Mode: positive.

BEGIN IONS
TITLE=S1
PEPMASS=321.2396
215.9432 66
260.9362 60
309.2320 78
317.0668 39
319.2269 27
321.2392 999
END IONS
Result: Ion formula probably C18H34NaO3+. Another ion of the same compound would help confirm this. RT 6.5 min.

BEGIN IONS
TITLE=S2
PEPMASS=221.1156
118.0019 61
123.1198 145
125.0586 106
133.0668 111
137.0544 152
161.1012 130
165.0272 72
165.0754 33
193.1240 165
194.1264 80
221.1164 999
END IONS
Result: Composition C13H17O3+; not identified further. A better scan would help confirm this. RT 5.8 min.

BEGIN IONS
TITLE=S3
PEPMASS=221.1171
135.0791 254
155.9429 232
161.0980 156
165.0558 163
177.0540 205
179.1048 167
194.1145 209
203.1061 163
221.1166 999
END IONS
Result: Ion formula probably C13H17O3+. Estimated probability 0.84. RT 6.0 min.
Possible structures for C13H16O3 [M+H]+ (probability): CC(=O)Cc1oc2c(c1C)C(=O)CC(C)C2 (0.12); 1-hydroxy-5,5-dimethylspiro[5.5]undeca-1,10-diene-3,9-dione, CC1(C)CC(=O)C=C(O)C12C=CC(=O)CC2 (0.04); none of these (0.84)
Peaks: 135.0791 C9H11O+ loss of C4H6O2; 165.0558 C9H9O3+ loss of C4H8; 177.0540 C10H9O3+ loss of C3H8; 179.1048 C11H15O2+ loss of C2H2O; 203.1061 C13H15O2+ loss of H2O; 221.1166 C13H17O3+ precursor

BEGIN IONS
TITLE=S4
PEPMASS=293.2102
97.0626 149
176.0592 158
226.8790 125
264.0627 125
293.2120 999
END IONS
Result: Ion formula probably C18H29O3+. A better scan would help confirm this. RT 5.9 min.

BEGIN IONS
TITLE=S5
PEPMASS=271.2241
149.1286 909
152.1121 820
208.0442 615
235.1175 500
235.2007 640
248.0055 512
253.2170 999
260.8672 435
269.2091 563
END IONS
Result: Ion formula probably C16H31O3+. A better scan would help confirm this. RT 5.9 min.

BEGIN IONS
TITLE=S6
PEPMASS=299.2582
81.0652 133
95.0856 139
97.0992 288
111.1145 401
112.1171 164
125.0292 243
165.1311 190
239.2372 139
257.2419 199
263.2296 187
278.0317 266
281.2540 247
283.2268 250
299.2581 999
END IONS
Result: Composition C18H35O3+; not identified further. A better scan would help confirm this. Some main peaks are unassigned, so the spectrum may be mixed. RT 6.6 min.

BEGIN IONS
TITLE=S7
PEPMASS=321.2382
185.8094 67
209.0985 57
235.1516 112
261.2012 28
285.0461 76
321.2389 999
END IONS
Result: Ion formula probably C18H34NaO3+. Another ion of the same compound would help confirm this. RT 6.6 min.

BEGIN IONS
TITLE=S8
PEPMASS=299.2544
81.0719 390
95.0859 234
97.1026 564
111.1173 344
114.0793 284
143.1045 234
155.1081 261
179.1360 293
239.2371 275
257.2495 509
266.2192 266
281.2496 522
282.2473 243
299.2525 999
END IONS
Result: Formula candidates: C18H35O3+ (score 0.39, explains 49%). Fragments with one fitting formula: 111.1173 C8H15+, 97.1026 C7H13+, 95.0859 C7H11+. RT 6.5 min.

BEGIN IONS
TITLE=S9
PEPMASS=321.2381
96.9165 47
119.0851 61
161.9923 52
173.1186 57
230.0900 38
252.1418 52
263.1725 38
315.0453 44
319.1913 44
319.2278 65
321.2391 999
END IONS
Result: Composition C18H34NaO3+; not identified further. Another ion of the same compound would help confirm this. RT 6.5 min.

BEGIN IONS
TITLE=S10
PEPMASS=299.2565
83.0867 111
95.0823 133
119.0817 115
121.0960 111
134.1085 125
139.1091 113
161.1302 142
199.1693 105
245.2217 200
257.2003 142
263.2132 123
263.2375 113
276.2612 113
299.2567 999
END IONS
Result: Ion formula probably C18H35O3+. RT 6.6 min.

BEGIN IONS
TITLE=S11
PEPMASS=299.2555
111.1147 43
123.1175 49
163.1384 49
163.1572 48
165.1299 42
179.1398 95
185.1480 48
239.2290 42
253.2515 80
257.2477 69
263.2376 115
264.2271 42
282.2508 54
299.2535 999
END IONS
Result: Neutral losses: C2H2O to 257.2477, CH2O2 to 253.2515. Fragments with one fitting formula: 123.1175 C9H15+. RT 6.6 min.

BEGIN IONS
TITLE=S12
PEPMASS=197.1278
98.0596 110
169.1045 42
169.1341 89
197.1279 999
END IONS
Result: Ion C10H17N2O2+, likely [M+H]+ of C10H16N2O2; structure open. Estimated probability 0.71. RT 6.1 min.
Possible structures for C10H16N2O2 [M+H]+ (probability): 1,3,3-trimethyl-4-prop-2-enoylpiperazin-2-one, C=CC(=O)N1CCN(C)C(=O)C1(C)C (0.13); none of these (0.87)
Peaks: 98.0596 C5H8NO+ loss of C5H9NO; 169.1341 C9H17N2O+ loss of CO; 197.1279 C10H17N2O2+ precursor

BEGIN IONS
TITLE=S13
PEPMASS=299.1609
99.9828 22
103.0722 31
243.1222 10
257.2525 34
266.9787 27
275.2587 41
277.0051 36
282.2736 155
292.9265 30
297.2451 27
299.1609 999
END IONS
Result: Ion formula probably C17H24NaO3+. Another ion of the same compound would help confirm this. RT 5.8 min.

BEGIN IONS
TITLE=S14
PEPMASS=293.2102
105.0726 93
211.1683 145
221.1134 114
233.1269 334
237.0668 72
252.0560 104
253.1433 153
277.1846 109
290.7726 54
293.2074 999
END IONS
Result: Ion formula probably C18H29O3+. A better scan would help confirm this. RT 6.0 min.

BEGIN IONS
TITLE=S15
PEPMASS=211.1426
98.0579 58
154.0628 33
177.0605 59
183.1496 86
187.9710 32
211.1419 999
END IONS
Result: Ion formula probably C11H19N2O2+. RT 6.4 min.

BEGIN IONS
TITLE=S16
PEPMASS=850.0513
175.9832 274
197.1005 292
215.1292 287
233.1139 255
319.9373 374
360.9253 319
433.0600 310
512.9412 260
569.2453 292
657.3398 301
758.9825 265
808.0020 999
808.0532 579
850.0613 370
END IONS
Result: Neutral losses: C3H6 to 808.0020, C3H9NO2 to 758.9825. RT 5.5 min.

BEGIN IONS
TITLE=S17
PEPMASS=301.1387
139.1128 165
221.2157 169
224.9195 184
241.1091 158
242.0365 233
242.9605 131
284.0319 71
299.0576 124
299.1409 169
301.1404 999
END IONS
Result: Ion formula probably C16H22NaO4+. A better scan would help confirm this. RT 6.3 min.

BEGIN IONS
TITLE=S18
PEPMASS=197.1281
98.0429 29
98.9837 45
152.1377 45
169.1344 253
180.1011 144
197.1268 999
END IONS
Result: Ion C10H17N2O2+, likely [M+H]+ of C10H16N2O2; structure open. Estimated probability 0.77. RT 5.4 min.
Peaks: 169.1344 C9H17N2O+ loss of CO; 180.1011 C10H14NO2+ loss of NH3; 197.1268 C10H17N2O2+ precursor

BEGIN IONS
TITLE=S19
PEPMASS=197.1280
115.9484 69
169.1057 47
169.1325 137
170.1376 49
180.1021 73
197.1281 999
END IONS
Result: Ion C10H17N2O2+, likely [M+H]+ of C10H16N2O2; structure open. Estimated probability 0.72. RT 5.4 min.
Peaks: 169.1325 C9H17N2O+ loss of CO; 180.1021 C10H14NO2+ loss of NH3; 197.1281 C10H17N2O2+ precursor

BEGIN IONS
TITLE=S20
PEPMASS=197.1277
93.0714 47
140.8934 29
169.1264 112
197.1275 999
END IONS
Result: Composition C10H17N2O2+; not identified further. A better scan would help confirm this. RT 6.7 min.

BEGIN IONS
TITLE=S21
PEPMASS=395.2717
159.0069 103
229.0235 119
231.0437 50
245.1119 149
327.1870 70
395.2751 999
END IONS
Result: Ion formula probably C21H40NaO5+. Another ion of the same compound would help confirm this. RT 6.2 min.

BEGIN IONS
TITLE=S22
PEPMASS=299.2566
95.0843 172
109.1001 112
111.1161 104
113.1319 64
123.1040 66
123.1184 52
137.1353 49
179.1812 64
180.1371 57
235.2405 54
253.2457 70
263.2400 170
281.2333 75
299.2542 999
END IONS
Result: Ion formula probably C18H35O3+. RT 6.5 min.

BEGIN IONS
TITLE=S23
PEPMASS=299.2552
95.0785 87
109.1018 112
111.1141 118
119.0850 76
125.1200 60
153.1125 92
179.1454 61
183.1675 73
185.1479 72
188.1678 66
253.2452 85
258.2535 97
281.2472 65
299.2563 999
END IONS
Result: Ion formula probably C18H35O3+. A better scan would help confirm this. RT 6.6 min.

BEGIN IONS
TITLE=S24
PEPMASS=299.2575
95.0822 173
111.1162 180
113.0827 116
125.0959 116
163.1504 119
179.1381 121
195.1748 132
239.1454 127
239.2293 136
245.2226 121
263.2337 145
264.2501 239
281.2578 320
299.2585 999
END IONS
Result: Composition C18H35O3+; not identified further. A better scan would help confirm this. RT 6.7 min.

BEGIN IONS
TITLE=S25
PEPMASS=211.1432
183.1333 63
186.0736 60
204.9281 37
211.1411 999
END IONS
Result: Ion formula probably C11H19N2O2+. RT 6.4 min.

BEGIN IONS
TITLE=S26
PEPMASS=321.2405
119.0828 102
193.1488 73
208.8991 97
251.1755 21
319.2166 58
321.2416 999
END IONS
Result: Composition C18H34NaO3+; not identified further. Another ion of the same compound would help confirm this. RT 6.6 min.

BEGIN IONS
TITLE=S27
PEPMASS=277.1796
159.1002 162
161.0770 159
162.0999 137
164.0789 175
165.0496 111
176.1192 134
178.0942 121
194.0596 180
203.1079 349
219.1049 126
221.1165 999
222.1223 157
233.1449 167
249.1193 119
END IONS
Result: Ion C17H25O3+, likely [M+H]+ of C17H24O3; structure open. A better scan would help confirm this. Estimated probability 0.77. RT 6.0 min.
Peaks: 159.1002 C8H15O3+; 203.1079 C13H15O2+ loss of C4H10O; 221.1165 C13H17O3+ loss of C4H8

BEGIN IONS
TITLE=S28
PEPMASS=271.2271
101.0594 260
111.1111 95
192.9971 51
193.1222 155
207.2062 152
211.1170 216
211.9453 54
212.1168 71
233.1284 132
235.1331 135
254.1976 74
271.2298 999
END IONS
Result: Ion formula probably C16H31O3+. A better scan would help confirm this. RT 6.0 min.

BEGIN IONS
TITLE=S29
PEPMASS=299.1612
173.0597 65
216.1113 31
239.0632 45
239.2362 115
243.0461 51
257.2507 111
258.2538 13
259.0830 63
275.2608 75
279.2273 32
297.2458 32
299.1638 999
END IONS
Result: Ion formula probably C17H24NaO3+. Another ion of the same compound would help confirm this. RT 6.0 min.

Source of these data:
Sample origin: Staphylococcus epidermidis
Instrument: maXis
Preparation in this study: Cultures in Tryptic Soy Broth, freeze-thawed to lyse cells, supernatant cleaned with Phree phospholipid removal plate using methanol, dried, resuspended in methanol with internal standard; LC-MS/MS on maXis qTOF.
Extract: methanol
Medium: Tryptic Soy Broth
Setting: healthy human skin isolate
Material: bacterial culture supernatant extract
Study: Staphylococcus healthy skin isolates
Accession: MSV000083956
